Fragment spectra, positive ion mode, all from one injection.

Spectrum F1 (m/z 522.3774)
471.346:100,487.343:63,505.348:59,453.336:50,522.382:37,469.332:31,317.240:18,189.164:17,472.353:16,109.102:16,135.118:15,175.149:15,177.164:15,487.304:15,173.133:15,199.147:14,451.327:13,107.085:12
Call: Likely formula C30H48O6 ([M+NH4]+, ion C30H52NO6+). It comes off at 304 s.
Assigned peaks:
  107.085 C8H11+
  109.102 C8H13+
  173.133 C13H17+
  175.149 C13H19+
  199.147 C15H19+
  469.332 C30H45O4+ loss of 2 H2O + NH3
  487.343 C30H47O5+ loss of H2O + NH3
  505.348 C30H49O6+ loss of NH3
  522.382 C30H52NO6+ precursor

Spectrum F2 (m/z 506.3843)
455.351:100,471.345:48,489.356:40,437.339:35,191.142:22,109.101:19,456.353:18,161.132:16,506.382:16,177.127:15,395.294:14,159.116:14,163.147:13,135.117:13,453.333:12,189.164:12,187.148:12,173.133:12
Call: Likely formula C30H48O5 ([M+NH4]+, ion C30H52NO5+). It comes off at 304 s.
Assigned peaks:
  109.101 C8H13+
  159.116 C12H15+
  173.133 C13H17+
  177.127 C12H17O+
  187.148 C14H19+
  191.142 C13H19O+
  395.294 C27H39O2+
  453.333 C30H45O3+ loss of 2 H2O + NH3
  471.345 C30H47O4+ loss of H2O + NH3
  489.356 C30H49O5+ loss of NH3
  506.382 C30H52NO5+ precursor

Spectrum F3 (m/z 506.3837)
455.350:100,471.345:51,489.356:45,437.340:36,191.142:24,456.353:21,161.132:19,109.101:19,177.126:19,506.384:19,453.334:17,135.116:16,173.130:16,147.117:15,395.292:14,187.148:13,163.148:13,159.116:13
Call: Likely formula C30H48O5 ([M+NH4]+, ion C30H52NO5+). It comes off at 305 s.
Assigned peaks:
  109.101 C8H13+
  147.117 C11H15+
  159.116 C12H15+
  177.126 C12H17O+
  187.148 C14H19+
  191.142 C13H19O+
  395.292 C27H39O2+
  453.334 C30H45O3+ loss of 2 H2O + NH3
  471.345 C30H47O4+ loss of H2O + NH3
  489.356 C30H49O5+ loss of NH3
  506.384 C30H52NO5+ precursor

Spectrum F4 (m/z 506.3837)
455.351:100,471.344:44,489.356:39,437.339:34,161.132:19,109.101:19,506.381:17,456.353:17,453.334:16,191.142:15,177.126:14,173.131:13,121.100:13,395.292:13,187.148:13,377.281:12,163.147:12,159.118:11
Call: Likely formula C30H48O5 ([M+NH4]+, ion C30H52NO5+). It comes off at 305 s.
Assigned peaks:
  109.101 C8H13+
  159.118 C12H15+
  173.131 C13H17+
  177.126 C12H17O+
  187.148 C14H19+
  191.142 C13H19O+
  377.281 C27H37O+
  395.292 C27H39O2+
  453.334 C30H45O3+ loss of 2 H2O + NH3
  471.344 C30H47O4+ loss of H2O + NH3
  489.356 C30H49O5+ loss of NH3
  506.381 C30H52NO5+ precursor

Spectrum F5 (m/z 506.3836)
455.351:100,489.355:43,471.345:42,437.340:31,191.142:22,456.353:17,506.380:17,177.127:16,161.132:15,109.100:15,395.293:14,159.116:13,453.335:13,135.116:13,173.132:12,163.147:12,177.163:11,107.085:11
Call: Likely formula C30H48O5 ([M+NH4]+, ion C30H52NO5+). It comes off at 306 s.
Assigned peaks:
  107.085 C8H11+
  109.100 C8H13+
  159.116 C12H15+
  173.132 C13H17+
  177.127 C12H17O+
  191.142 C13H19O+
  395.293 C27H39O2+
  453.335 C30H45O3+ loss of 2 H2O + NH3
  471.345 C30H47O4+ loss of H2O + NH3
  489.355 C30H49O5+ loss of NH3
  506.380 C30H52NO5+ precursor

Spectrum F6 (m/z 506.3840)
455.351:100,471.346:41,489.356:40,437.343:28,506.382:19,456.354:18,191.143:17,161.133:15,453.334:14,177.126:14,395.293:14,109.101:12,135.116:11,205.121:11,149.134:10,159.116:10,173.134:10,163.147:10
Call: Likely formula C30H48O5 ([M+NH4]+, ion C30H52NO5+). It comes off at 306 s.
Assigned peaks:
  109.101 C8H13+
  159.116 C12H15+
  173.134 C13H17+
  177.126 C12H17O+
  191.143 C13H19O+
  205.121 C13H17O2+
  395.293 C27H39O2+
  453.334 C30H45O3+ loss of 2 H2O + NH3
  471.346 C30H47O4+ loss of H2O + NH3
  489.356 C30H49O5+ loss of NH3
  506.382 C30H52NO5+ precursor

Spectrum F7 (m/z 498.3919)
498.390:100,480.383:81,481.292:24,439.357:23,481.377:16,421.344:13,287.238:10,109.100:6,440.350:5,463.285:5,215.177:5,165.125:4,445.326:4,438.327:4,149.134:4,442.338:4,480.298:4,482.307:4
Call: Tentative composition C32H52NO3+. This ion alone may not settle the call. It comes off at 307 s.
Assigned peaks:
  109.100 C8H13+
  215.177 C16H23+
  287.238 C20H31O+
  421.344 C30H45O+ loss of C2H7NO2
  439.357 C30H47O2+ loss of C2H5NO
  440.350 C29H46NO2+ loss of C3H6O
  480.383 C32H50NO2+ loss of H2O
  498.390 C32H52NO3+ precursor

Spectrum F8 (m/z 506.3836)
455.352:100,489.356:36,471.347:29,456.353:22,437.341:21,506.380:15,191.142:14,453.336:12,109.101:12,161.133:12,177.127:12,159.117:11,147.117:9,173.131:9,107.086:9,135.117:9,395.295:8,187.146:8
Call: Tentative composition C30H52NO5+. It comes off at 307 s.

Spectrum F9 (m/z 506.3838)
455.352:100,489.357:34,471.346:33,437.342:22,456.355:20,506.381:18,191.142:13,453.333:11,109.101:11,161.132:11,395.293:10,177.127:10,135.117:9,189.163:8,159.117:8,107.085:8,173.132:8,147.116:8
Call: Likely formula C30H48O5 ([M+NH4]+, ion C30H52NO5+). It comes off at 308 s.

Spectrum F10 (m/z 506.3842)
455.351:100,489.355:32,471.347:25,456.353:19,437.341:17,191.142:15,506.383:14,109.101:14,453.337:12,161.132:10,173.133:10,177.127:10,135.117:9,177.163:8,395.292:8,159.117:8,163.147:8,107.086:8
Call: Composition C30H52NO5+; not identified further. A better scan would help confirm this. It comes off at 309 s.

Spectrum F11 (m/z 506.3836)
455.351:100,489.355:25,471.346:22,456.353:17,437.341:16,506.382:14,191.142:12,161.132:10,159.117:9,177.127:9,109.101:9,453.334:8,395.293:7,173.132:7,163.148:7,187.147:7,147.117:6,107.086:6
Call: Likely formula C30H48O5 ([M+NH4]+, ion C30H52NO5+). It comes off at 310 s.

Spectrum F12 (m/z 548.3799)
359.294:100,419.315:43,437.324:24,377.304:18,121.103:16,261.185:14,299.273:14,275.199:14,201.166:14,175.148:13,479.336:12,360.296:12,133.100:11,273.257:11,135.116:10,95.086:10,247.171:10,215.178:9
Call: Low-mass fragments fit 95.086 C7H11+. It comes off at 310 s.

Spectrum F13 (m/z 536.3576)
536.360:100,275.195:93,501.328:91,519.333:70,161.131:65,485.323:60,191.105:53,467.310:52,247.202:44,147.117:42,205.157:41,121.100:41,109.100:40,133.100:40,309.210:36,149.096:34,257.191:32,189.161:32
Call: Composition C30H50NO7+; not identified further. A better scan would help confirm this. It comes off at 312 s.
Assigned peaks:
  109.100 C8H13+
  133.100 C10H13+
  147.117 C11H15+
  149.096 C10H13O+
  191.105 C12H15O2+
  205.157 C14H21O+
  257.191 C18H25O+
  519.333 C30H47O7+ loss of NH3
  536.360 C30H50NO7+ precursor

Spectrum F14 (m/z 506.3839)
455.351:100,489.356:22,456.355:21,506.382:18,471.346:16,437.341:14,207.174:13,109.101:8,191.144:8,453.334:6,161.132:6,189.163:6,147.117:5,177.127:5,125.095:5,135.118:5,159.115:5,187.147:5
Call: Likely formula C30H48O5 ([M+NH4]+, ion C30H52NO5+). It comes off at 313 s.

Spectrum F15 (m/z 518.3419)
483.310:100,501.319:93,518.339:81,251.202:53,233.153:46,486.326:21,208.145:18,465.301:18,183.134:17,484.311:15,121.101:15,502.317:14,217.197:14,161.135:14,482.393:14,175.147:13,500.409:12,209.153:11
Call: Candidate ion formulas, none certain: C25H48N3O8+ (88% of fragment height); C26H52N3O3S2+ (92% of fragment height). It comes off at 313 s.

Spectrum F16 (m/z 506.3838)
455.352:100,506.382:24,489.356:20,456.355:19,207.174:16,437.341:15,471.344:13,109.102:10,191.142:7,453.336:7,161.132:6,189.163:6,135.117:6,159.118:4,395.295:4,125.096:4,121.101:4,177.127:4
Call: Likely formula C30H48O5 ([M+NH4]+, ion C30H52NO5+). It comes off at 313 s.

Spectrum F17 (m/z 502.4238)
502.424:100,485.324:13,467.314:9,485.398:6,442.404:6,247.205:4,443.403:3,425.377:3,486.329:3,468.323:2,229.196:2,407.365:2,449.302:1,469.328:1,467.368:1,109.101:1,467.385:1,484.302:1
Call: Tentative composition C32H56NO3+. This ion alone may not settle the call. It comes off at 314 s.

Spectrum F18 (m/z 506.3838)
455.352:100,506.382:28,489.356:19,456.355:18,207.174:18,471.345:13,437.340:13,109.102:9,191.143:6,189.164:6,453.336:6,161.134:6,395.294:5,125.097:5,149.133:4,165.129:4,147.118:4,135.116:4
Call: Likely formula C30H48O5 ([M+NH4]+, ion C30H52NO5+). It comes off at 314 s.

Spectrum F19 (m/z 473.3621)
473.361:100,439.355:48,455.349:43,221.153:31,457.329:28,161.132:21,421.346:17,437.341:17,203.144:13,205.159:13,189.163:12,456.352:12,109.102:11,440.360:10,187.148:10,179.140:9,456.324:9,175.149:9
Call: Composition C30H49O4+; not identified further. It comes off at 314 s.
Assigned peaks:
  109.102 C8H13+
  175.149 C13H19+
  187.148 C14H19+
  203.144 C14H19O+
  205.159 C14H21O+
  221.153 C14H21O2+
  437.341 C30H45O2+ loss of 2 H2O
  455.349 C30H47O3+ loss of H2O
  457.329 C29H45O4+ loss of CH4
  473.361 C30H49O4+ precursor

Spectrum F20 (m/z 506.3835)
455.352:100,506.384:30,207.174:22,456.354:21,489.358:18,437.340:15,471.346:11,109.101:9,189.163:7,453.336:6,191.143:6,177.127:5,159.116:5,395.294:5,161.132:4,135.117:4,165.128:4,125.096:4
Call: Likely formula C30H48O5 ([M+NH4]+, ion C30H52NO5+). It comes off at 315 s.

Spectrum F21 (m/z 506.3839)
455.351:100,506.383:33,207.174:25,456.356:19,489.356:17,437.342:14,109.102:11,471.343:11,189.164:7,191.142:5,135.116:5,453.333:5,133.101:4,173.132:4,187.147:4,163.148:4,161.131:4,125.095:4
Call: Likely formula C30H48O5 ([M+NH4]+, ion C30H52NO5+). It comes off at 316 s.

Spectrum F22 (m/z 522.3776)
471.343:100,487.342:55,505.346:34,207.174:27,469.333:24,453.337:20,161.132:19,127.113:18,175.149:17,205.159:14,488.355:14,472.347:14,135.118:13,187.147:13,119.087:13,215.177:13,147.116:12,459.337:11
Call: Likely formula C30H48O6 ([M+NH4]+, ion C30H52NO6+). It comes off at 316 s.
Assigned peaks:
  119.087 C9H11+
  127.113 C8H15O+
  147.116 C11H15+
  175.149 C13H19+
  187.147 C14H19+
  205.159 C14H21O+
  207.174 C14H23O+
  215.177 C16H23+
  469.333 C30H45O4+ loss of 2 H2O + NH3
  487.342 C30H47O5+ loss of H2O + NH3
  505.346 C30H49O6+ loss of NH3

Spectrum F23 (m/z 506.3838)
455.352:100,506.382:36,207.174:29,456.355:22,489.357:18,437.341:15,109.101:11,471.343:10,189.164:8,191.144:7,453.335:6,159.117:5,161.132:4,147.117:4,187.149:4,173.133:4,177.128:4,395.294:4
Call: Likely formula C30H48O5 ([M+NH4]+, ion C30H52NO5+). It comes off at 316 s.

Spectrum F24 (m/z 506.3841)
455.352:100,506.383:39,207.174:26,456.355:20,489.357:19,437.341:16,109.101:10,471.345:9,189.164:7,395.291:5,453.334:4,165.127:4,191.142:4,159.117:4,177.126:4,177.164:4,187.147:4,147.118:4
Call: Likely formula C30H48O5 ([M+NH4]+, ion C30H52NO5+). It comes off at 317 s.

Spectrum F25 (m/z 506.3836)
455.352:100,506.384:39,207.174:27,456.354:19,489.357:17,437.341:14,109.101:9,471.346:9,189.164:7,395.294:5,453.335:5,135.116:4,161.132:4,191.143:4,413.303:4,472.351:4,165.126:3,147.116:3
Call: Likely formula C30H48O5 ([M+NH4]+, ion C30H52NO5+). It comes off at 317 s.

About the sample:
Organism: Euphorbia fiherenensis
Acquired on: Maxis II q-TOF
Preparation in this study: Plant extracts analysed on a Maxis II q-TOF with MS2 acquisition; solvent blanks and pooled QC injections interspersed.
Title: Various plant parts
